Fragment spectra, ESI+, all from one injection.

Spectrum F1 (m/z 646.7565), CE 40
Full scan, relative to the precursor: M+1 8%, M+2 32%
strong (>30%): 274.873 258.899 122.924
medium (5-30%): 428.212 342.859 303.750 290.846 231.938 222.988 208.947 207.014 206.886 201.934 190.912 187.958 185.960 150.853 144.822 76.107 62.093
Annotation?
Reads as inorganic or metal-containing ion. RT 37 s.

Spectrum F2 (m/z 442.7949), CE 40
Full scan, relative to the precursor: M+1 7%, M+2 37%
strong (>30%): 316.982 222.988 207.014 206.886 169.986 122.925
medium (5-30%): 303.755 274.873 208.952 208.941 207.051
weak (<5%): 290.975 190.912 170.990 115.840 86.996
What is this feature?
Reads as inorganic or metal-containing ion. RT 38 s.

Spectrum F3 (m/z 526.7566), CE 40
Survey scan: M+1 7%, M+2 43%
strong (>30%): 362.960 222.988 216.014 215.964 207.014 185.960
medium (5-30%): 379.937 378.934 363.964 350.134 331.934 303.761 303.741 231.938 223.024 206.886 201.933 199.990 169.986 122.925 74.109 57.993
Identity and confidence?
Reads as inorganic or metal-containing ion. RT 38 s.

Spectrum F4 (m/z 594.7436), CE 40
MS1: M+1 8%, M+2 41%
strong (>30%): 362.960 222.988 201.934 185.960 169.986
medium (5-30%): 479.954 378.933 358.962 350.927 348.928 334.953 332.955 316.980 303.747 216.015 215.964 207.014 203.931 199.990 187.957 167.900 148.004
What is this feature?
Reads as inorganic or metal-containing ion. RT 38 s.

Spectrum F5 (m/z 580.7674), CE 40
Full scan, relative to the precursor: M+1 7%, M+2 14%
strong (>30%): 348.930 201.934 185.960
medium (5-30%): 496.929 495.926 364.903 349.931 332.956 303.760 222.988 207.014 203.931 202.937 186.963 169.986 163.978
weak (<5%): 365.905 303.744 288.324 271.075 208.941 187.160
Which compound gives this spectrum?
Reads as inorganic or metal-containing ion. RT 38 s.

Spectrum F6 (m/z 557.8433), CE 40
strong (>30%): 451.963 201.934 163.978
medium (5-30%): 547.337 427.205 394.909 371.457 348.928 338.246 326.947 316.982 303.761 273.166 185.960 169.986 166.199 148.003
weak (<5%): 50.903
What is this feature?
Reads as inorganic or metal-containing ion. The spectrum may be mixed. RT 38 s.

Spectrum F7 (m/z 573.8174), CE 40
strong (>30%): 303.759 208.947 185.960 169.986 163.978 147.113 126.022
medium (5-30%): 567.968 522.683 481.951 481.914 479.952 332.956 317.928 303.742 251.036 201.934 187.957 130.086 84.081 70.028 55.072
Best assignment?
Reads as inorganic or metal-containing ion. RT 38 s.

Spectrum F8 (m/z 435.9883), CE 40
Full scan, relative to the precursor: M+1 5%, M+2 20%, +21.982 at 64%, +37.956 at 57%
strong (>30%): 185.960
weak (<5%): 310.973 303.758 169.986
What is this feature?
Reads as inorganic or metal-containing ion. RT 39 s.

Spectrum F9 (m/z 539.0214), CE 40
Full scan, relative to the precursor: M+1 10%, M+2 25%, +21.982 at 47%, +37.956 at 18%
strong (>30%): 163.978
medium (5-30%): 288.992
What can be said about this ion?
Reads as inorganic or metal-containing ion. This scan alone may not settle the call. RT 39 s.

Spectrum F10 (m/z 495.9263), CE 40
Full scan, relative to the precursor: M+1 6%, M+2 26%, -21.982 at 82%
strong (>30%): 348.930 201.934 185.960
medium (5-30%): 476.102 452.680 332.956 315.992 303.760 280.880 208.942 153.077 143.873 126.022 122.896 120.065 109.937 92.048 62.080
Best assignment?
Reads as inorganic or metal-containing ion. RT 39 s.

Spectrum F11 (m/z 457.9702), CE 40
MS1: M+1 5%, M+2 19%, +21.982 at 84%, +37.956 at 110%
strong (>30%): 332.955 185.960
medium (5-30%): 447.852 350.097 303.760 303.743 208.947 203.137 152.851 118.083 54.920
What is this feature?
Reads as inorganic or metal-containing ion. RT 39 s.

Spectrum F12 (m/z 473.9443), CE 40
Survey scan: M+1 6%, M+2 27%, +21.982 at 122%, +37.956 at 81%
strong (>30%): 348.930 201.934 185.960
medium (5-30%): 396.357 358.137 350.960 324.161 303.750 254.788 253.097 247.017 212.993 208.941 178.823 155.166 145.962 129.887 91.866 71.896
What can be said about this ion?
Reads as inorganic or metal-containing ion. RT 39 s.

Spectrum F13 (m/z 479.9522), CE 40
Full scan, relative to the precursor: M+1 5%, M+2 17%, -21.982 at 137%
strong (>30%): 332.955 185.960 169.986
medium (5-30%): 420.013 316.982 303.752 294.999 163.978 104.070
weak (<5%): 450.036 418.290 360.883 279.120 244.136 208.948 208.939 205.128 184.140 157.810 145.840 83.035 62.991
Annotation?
Reads as inorganic or metal-containing ion. RT 40 s.

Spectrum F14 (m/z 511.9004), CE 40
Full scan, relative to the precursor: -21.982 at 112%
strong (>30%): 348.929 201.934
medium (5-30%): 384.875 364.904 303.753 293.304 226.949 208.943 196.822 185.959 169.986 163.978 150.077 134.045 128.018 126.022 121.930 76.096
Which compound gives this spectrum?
Reads as inorganic or metal-containing ion. RT 40 s.

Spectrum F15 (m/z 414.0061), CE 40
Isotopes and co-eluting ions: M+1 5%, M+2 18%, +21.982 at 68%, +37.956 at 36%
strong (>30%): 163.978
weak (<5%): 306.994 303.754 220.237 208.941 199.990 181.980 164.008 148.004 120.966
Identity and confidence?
Reads as inorganic or metal-containing ion. RT 40 s.

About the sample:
Sample origin: Homo sapiens
Acquired on: Thermo Q Exactive HF-X Orbitrap
Run details: material: monocytes (cultured cells); treatment: beta-glucan; method: reversed phase C18, positive mode; sample source: Cultured cells; chromatography: Reversed phase; ACQUITY UPLC BEH C18 (100 x 2.1mm,1.7um)
Title: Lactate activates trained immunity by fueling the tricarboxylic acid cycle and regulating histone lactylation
